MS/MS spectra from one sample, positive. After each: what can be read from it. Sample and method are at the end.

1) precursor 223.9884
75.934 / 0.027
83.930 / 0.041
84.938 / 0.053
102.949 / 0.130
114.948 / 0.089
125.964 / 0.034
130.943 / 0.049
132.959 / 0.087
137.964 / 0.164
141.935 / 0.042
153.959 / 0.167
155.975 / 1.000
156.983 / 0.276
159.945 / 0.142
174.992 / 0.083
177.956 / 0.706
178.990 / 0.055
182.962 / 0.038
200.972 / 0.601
Likely inorganic or metal-containing ion. Retention time: 9.1 min.

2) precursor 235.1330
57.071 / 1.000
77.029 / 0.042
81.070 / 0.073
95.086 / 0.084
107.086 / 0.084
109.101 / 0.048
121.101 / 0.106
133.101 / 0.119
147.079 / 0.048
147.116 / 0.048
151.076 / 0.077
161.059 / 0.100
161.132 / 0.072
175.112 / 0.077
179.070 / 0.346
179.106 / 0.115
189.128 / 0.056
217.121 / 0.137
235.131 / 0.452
Likely formula C14H18O3 ([M+H]+, ion C14H19O3+). Retention time: 9.1 min.
Peak formulas, by exact mass: 235.131 = precursor; 189.128 = C13H17O+ (loss of CH2O2); 179.070 = C10H11O3+ (loss of C4H8); 175.112 = C12H15O+ (loss of C2H4O2); 161.132 = C12H17+ (loss of C2H2O3); 161.059 = C10H9O2+ (loss of C4H10O); 151.076 = C9H11O2+ (loss of C5H8O); 133.101 = C10H13+; 121.101 = C9H13+; 109.101 = C8H13+; 107.086 = C8H11+; 95.086 = C7H11+; 81.070 = C6H9+; 57.071 = C4H9+

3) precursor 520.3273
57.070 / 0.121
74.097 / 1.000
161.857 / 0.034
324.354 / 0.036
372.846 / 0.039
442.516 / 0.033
Formula candidates: C29H46NO7+ (64% of fragment height). Under C29H46NO7+: fragments: 74.097 C4H12N+, 57.070 C4H9+. Retention time: 9.1 min.

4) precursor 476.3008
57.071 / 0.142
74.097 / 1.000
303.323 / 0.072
Tentative composition C27H42NO6+. A better scan would help confirm this. Retention time: 9.2 min.
Peak formulas, by exact mass: 57.071 = C4H9+

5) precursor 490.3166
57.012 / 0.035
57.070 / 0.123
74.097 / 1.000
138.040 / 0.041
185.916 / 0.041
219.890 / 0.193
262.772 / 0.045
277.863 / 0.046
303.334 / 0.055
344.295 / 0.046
Tentative composition C28H44NO6+. A better scan would help confirm this. Retention time: 9.2 min.
Peak formulas, by exact mass: 344.295 = C23H38NO+; 138.040 = C3H8NO5+; 74.097 = C4H12N+; 57.070 = C4H9+

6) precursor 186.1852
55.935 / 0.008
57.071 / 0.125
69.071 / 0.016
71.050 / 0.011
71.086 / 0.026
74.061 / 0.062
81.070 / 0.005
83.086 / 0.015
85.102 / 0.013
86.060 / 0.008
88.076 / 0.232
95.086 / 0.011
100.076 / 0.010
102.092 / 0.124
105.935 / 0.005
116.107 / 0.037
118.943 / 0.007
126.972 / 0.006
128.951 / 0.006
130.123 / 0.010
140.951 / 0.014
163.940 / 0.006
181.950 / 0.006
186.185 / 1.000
Likely undecanamide, CCCCCCCCCCC(N)=O or a close isomer (C11H23NO, [M+H]+). Class: Fatty Acyls. Retention time: 9.2 min.
Peak formulas, by exact mass: 186.185 = precursor; 130.123 = C7H16NO+ (loss of C4H8); 116.107 = C6H14NO+ (loss of C5H10); 102.092 = C5H12NO+ (loss of C6H12); 100.076 = C5H10NO+ (loss of C6H14); 95.086 = C7H11+ (loss of C4H13NO); 88.076 = C4H10NO+ (loss of C7H14); 85.102 = C6H13+; 83.086 = C6H11+; 74.061 = C3H8NO+; 71.086 = C5H11+; 71.050 = C4H7O+; 69.071 = C5H9+; 57.071 = C4H9+
Candidates for C11H23NO [M+H]+, with the chance of each: undecanamide, CCCCCCCCCCC(N)=O, p=0.73; none of these, p=0.27

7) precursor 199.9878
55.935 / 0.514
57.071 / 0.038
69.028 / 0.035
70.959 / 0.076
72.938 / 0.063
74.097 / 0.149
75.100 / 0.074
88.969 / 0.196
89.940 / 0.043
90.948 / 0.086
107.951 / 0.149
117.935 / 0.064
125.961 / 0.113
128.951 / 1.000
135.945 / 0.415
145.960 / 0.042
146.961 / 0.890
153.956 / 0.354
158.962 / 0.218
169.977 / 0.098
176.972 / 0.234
Likely inorganic or metal-containing ion. Retention time: 9.2 min.

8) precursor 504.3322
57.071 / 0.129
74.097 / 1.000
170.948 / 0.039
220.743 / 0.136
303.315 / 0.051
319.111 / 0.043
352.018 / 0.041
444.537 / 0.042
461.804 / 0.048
Tentative composition C29H46NO6+. A better scan would help confirm this. Retention time: 9.2 min.
Peak formulas, by exact mass: 74.097 = C4H12N+; 57.071 = C4H9+

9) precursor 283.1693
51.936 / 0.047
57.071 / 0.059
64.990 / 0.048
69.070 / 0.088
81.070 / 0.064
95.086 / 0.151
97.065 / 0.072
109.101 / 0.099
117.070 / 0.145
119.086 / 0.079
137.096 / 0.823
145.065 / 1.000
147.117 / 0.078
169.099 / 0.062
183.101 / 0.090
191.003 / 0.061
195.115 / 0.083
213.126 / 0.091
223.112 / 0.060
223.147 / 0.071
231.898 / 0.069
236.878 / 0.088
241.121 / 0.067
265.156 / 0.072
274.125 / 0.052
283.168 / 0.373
Likely formula C19H22O2 ([M+H]+, ion C19H23O2+). Retention time: 9.2 min.
Peak formulas, by exact mass: 283.168 = precursor; 223.112 = C16H15O+ (loss of C3H8O); 147.117 = C11H15+; 145.065 = C10H9O+; 137.096 = C9H13O+; 119.086 = C9H11+; 117.070 = C9H9+; 109.101 = C8H13+; 97.065 = C6H9O+; 95.086 = C7H11+; 81.070 = C6H9+; 69.070 = C5H9+; 57.071 = C4H9+

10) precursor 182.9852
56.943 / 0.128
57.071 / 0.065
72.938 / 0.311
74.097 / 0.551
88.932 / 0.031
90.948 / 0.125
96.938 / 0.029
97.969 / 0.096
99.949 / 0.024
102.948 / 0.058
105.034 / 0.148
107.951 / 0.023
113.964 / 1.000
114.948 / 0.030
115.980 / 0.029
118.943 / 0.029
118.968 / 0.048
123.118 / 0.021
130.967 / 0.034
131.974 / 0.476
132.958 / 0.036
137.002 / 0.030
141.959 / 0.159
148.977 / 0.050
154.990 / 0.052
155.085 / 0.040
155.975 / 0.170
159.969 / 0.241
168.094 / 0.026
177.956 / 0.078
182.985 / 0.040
Likely inorganic or metal-containing ion. Retention time: 9.2 min.

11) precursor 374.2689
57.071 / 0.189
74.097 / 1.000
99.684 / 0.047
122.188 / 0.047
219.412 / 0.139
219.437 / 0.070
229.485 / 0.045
Ion formula C23H36NO3+; adduct and structure open. Retention time: 9.3 min.
Peak formulas, by exact mass: 74.097 = C4H12N+; 57.071 = C4H9+
Candidates for C23H35NO3 [M+H]+, with the chance of each: CC(C)CNC(=O)C1CC2C3CCC4OC(=O)C=CC4(C)C3CCC2(C)C1, p=0.04; CC(C)CNC(=O)C1CCC2C3CCC4OC(=O)C=CC4(C)C3CCC12C, p=0.04; CC(C)CNC(=O)CCCCCCCCCC=Cc1ccc2c(c1)OCO2 (in silico), p=0.04; none of these, p=0.88

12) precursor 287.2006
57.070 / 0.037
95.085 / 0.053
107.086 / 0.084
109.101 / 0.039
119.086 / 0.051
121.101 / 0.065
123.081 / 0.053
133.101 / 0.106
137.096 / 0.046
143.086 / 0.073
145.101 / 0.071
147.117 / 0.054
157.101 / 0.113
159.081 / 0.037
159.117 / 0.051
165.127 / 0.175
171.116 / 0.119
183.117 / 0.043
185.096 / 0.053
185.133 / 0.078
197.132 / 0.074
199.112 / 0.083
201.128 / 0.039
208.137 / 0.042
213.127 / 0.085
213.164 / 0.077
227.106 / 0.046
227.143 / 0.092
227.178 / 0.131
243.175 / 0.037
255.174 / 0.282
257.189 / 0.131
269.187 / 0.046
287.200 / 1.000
Ion formula C19H27O2+; adduct and structure open. Retention time: 9.3 min.
Peak formulas, by exact mass: 287.200 = precursor; 243.175 = C17H23O+ (loss of C2H4O); 227.143 = C16H19O+ (loss of C3H8O); 213.164 = C16H21+ (loss of C3H6O2); 213.127 = C15H17O+ (loss of C4H10O); 201.128 = C14H17O+ (loss of C5H10O); 199.112 = C14H15O+ (loss of C5H12O); 185.133 = C14H17+; 185.096 = C13H13O+; 183.117 = C14H15+; 171.116 = C13H15+; 159.117 = C12H15+; 159.081 = C11H11O+; 157.101 = C12H13+; 147.117 = C11H15+; 145.101 = C11H13+; 143.086 = C11H11+; 137.096 = C9H13O+; 133.101 = C10H13+; 123.081 = C8H11O+; 121.101 = C9H13+; 119.086 = C9H11+; 109.101 = C8H13+; 107.086 = C8H11+; 95.085 = C7H11+; 57.070 = C4H9+

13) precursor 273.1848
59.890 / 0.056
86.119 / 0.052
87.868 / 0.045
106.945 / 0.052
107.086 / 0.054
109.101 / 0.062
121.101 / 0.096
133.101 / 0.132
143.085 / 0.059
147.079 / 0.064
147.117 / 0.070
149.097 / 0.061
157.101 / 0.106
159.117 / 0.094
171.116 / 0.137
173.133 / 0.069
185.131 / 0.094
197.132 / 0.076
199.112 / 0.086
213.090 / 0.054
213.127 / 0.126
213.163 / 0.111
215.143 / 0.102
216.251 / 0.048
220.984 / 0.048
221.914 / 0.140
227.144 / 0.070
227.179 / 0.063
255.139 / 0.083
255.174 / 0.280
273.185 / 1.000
Likely formula C18H24O2 ([M+H]+, ion C18H25O2+). Retention time: 9.3 min.
Peak formulas, by exact mass: 273.185 = precursor; 255.174 = C18H23O+ (loss of H2O); 227.144 = C16H19O+ (loss of C2H6O); 215.143 = C15H19O+ (loss of C3H6O); 199.112 = C14H15O+ (loss of C4H10O); 173.133 = C13H17+; 171.116 = C13H15+; 159.117 = C12H15+; 157.101 = C12H13+; 149.097 = C10H13O+; 147.117 = C11H15+; 133.101 = C10H13+; 121.101 = C9H13+; 109.101 = C8H13+; 107.086 = C8H11+
Candidates for C18H24O2 [M+H]+, with the chance of each: CC(=CC=CC(C)=CC(=O)O)C=C1CCCC(C)=C1C, p=0.20; CC12CC3CCC4=CC(=O)CCC4C3CC1CCC2=O, p=0.04; none of these, p=0.76

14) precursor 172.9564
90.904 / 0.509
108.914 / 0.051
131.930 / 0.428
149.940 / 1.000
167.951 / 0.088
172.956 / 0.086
Likely inorganic or metal-containing ion. Retention time: 9.3 min.

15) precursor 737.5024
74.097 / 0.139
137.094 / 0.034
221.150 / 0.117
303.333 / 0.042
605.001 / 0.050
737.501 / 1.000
Tentative composition C36H74NaO13+. Another ion of the same compound would help confirm this. Retention time: 9.4 min.

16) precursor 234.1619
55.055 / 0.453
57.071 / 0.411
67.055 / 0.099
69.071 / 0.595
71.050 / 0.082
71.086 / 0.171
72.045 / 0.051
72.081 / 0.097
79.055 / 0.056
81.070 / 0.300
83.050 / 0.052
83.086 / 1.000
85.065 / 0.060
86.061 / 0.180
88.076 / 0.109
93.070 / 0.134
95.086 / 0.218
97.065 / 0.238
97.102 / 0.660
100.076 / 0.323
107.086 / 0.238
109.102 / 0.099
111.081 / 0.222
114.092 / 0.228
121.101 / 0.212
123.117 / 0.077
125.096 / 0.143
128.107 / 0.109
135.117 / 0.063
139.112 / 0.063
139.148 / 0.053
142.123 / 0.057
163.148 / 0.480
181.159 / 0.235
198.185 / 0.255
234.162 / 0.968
Tentative composition C12H25ClNO+. Retention time: 9.4 min.
Peak formulas, by exact mass: 234.162 = precursor; 198.185 = C12H24NO+ (loss of HCl); 142.123 = C8H16NO+ (loss of C4H9Cl); 139.148 = C10H19+ (loss of C2H6ClNO); 128.107 = C7H14NO+; 125.096 = C8H13O+; 123.117 = C9H15+; 121.101 = C9H13+; 114.092 = C6H12NO+; 111.081 = C7H11O+; 109.102 = C8H13+; 107.086 = C8H11+; 100.076 = C5H10NO+; 97.102 = C7H13+; 97.065 = C6H9O+; 95.086 = C7H11+; 93.070 = C7H9+; 88.076 = C4H10NO+; 86.061 = C4H8NO+; 85.065 = C5H9O+; 83.086 = C6H11+; 83.050 = C5H7O+; 81.070 = C6H9+; 79.055 = C6H7+; 72.081 = C4H10N+; 72.045 = C3H6NO+; 71.086 = C5H11+; 71.050 = C4H7O+; 69.071 = C5H9+; 67.055 = C5H7+; 57.071 = C4H9+; 55.055 = C4H7+
Candidates for C12H24ClNO [M+H]+, with the chance of each: 12-chlorododecanamide, NC(=O)CCCCCCCCCCCCl, p=0.37; none of these, p=0.63

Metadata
Source given for the study: environmental samples
Instrument: Q Exactive
Study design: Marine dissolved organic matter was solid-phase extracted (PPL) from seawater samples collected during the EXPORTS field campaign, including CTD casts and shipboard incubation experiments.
Sample metadata: setting: CTD cast seawater; material: seawater dissolved organic matter (PPL extract); method: LC-MS/MS positive mode, Q Exactive
Dataset: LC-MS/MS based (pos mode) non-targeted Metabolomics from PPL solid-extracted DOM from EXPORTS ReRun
